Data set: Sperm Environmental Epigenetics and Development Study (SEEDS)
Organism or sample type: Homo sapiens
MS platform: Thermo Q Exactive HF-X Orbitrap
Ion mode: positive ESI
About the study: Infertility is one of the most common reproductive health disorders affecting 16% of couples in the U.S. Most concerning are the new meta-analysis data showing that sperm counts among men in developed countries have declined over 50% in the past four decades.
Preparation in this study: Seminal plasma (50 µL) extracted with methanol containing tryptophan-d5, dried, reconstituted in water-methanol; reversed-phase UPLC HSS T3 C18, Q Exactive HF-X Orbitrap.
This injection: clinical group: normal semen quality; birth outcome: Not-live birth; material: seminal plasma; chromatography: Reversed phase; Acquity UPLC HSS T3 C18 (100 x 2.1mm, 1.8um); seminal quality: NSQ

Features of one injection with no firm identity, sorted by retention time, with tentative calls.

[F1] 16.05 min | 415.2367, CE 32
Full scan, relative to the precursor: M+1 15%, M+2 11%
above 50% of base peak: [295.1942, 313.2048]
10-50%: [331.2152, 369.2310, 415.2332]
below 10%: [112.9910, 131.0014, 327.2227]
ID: Mass differences fit CH2O2 to 369.2310. Ranked ion formulas (unconfirmed): C19H35N4O4S+ 0.10.

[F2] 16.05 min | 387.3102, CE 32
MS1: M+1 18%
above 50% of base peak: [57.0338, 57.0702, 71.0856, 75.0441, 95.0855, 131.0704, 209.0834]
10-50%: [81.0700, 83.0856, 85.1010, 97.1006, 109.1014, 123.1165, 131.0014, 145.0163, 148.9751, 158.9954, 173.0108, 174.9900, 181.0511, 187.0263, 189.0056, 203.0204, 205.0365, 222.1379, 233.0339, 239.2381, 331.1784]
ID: Tentative composition C22H43O5+.

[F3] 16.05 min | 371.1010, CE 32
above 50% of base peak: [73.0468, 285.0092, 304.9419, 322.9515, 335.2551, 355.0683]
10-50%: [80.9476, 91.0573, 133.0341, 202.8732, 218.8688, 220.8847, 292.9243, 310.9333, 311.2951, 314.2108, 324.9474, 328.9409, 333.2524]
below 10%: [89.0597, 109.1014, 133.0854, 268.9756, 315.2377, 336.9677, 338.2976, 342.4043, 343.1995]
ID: By mass alone: 109.1014 C8H13+, 89.0597 C4H9O2+. The spectrum may be mixed.

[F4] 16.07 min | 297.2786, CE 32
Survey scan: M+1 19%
above 50% of base peak: [69.0700 [C5H9+], 83.0855 [C6H11+], 95.0856 [C7H11+], 97.1014 [C7H13+], 135.1168 [C10H15+], 149.1327 [C11H17+], 247.2419 [C18H31+ (loss of CH6O2)], 265.2521 [C18H33O+ (loss of CH4O)], 283.0312]
10-50%: [55.0546 [C4H7+], 57.0703 [C4H9+], 67.0543 [C5H7+], 71.0858 [C5H11+], 81.0700 [C6H9+], 85.1012 [C6H13+], 93.0699 [C7H9+], 97.0646 [C6H9O+], 107.0854 [C8H11+], 109.1007 [C8H13+], 111.0798 [C7H11O+], 111.1172 [C8H15+], 121.1015 [C9H13+], 123.1172 [C9H15+], 125.0958 [C8H13O+], 153.1275 [C10H17O+], 163.1478 [C12H19+], 177.1644, 281.0519]
ID: C19H37O2+; most likely C19H36O2 as [M+H]+. No structure assigned. Class: Fatty Acyls.

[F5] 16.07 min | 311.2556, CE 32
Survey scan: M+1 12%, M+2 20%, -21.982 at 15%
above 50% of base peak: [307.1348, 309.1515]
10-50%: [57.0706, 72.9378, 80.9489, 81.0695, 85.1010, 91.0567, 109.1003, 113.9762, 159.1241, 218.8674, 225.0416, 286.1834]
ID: By mass alone: 159.1241 C6H15N4O+, 85.1010 C6H13+, 81.0695 C6H9+.

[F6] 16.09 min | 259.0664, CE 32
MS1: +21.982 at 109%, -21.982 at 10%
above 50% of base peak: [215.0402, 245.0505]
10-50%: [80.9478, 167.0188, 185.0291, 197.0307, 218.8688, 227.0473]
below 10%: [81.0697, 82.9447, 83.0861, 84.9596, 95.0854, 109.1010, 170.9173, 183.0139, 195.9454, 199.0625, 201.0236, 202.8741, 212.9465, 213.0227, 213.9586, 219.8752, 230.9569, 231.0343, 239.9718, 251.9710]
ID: No annotation.

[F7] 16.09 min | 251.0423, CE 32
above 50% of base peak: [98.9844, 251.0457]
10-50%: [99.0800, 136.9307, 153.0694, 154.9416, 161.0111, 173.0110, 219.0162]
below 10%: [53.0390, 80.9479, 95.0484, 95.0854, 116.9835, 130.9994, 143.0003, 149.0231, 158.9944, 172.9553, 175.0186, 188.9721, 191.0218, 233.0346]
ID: Likely metal adduct ion. The spectrum may be mixed.

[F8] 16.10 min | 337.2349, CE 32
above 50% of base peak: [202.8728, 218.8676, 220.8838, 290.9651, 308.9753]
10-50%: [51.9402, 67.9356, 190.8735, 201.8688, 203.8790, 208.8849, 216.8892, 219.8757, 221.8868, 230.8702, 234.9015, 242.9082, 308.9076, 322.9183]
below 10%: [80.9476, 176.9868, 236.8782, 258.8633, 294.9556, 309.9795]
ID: Tentative composition C18H34NaO4+. Another ion of the same compound would help confirm this. The spectrum may be mixed.

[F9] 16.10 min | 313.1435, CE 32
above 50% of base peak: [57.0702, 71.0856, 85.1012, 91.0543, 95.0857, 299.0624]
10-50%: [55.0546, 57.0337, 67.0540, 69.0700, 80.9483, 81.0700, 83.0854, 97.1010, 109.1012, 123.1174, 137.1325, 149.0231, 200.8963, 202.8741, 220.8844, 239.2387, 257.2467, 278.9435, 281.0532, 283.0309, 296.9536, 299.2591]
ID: By mass alone: 123.1174 C9H15+, 109.1012 C8H13+, 97.1010 C7H13+, 95.0857 C7H11+, 91.0543 C7H7+, 85.1012 C6H13+, 83.0854 C6H11+, 81.0700 C6H9+, 71.0856 C5H11+, 69.0700 C5H9+, 67.0540 C5H7+, 57.0702 C4H9+, 57.0337 C3H5O+, 55.0546 C4H7+. Possible markers: 91.0543 (benzyl or tropylium). The spectrum may be mixed.

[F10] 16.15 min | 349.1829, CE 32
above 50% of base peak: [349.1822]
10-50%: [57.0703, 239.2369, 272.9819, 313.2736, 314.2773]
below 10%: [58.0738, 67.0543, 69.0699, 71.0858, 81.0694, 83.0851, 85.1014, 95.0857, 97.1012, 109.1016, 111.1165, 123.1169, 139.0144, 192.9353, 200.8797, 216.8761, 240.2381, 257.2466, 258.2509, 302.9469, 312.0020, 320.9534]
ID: By mass alone: 139.0144 C5H3N2O3+, 123.1169 C9H15+, 111.1165 C8H15+, 109.1016 C8H13+, 97.1012 C7H13+, 95.0857 C7H11+, 85.1014 C6H13+, 83.0851 C6H11+, 81.0694 C6H9+, 71.0858 C5H11+, 69.0699 C5H9+, 67.0543 C5H7+, 57.0703 C4H9+. The spectrum may be mixed.

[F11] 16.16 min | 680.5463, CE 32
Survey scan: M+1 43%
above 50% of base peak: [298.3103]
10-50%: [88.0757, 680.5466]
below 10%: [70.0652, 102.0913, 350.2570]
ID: By mass alone: 102.0913 C5H12NO+, 88.0757 C4H10NO+, 70.0652 C4H8N+.

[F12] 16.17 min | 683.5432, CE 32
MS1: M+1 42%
above 50% of base peak: [353.2661 [C19H38NaO4+]]
ID: Tentative composition C38H76NaO8+. A better scan would help confirm this.

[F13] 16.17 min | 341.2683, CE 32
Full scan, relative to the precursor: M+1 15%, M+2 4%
above 50% of base peak: [341.2678 [C20H37O4+ (precursor)]]
10-50%: [57.0702 [C4H9+], 71.0857 [C5H11+], 81.0700 [C6H9+], 85.1012 [C6H13+], 95.0856 [C7H11+]]
below 10%: [55.0545 [C4H7+], 57.0337 [C3H5O+], 67.0544 [C5H7+], 69.0700 [C5H9+], 83.0856 [C6H11+], 97.1013 [C7H13+], 99.1165, 109.1013 [C8H13+], 111.1168 [C8H15+], 123.1171 [C9H15+], 125.1319, 137.1325 [C10H17+], 239.2368 [C16H31O+], 257.2475 [C16H33O2+ (loss of C4H4O2)], 309.1519, 327.1718]
ID: Tentative composition C20H37O4+. The call may need more than this one scan.

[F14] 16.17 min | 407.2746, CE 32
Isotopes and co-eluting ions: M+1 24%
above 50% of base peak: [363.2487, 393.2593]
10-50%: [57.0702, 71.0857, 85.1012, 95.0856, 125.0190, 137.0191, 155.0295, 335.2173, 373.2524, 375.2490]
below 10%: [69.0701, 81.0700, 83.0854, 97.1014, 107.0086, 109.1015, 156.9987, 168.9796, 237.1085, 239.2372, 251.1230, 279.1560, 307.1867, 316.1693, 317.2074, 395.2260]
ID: Mass differences fit CH4O to 375.2490. By mass alone: 109.1015 C8H13+, 97.1014 C7H13+, 95.0856 C7H11+, 85.1012 C6H13+, 83.0854 C6H11+, 81.0700 C6H9+, 71.0857 C5H11+, 57.0702 C4H9+.

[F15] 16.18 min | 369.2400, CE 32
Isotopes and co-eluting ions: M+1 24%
above 50% of base peak: [147.1168 [C11H15+], 161.1325 [C12H17+], 313.2053, 337.2925]
10-50%: [57.0701 [C4H9+], 81.0701 [C6H9+], 83.0855 [C6H11+], 93.0696 [C7H9+], 95.0855 [C7H11+], 97.1009 [C7H13+], 107.0854 [C8H11+], 109.1013 [C8H13+], 119.0857 [C9H11+], 121.1010 [C9H13+], 123.1166 [C9H15+], 133.1010 [C10H13+], 135.1168 [C10H15+], 149.1327 [C11H17+], 163.1481 [C12H19+], 175.1490 [C13H19+], 189.1624, 201.1631 [C15H21+], 203.1801, 215.1779, 243.2102 [C18H27+], 295.1949, 327.2222, 331.2146]
ID: Composition C19H38KO4+; not identified further. Class: Glycerolipids. Another ion of the same compound would help confirm this.
